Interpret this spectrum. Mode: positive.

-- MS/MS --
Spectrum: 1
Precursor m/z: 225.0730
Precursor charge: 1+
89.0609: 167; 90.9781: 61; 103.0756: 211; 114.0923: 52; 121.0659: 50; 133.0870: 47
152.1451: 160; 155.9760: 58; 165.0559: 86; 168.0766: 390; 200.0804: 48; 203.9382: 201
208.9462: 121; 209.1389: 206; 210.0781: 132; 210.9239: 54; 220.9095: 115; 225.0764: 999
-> Best ion formula, uncertain: C9H14NaO5+. Observed at 95 s.

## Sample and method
Species: Homo sapiens
Mass spectrometer: Q Exactive
Study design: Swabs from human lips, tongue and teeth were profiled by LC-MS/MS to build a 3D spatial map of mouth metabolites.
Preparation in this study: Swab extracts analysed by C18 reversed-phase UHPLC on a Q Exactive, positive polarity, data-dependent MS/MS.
Method: C18 RP-UHPLC, Q Exactive, positive mode
Material: mouth swab
Dataset: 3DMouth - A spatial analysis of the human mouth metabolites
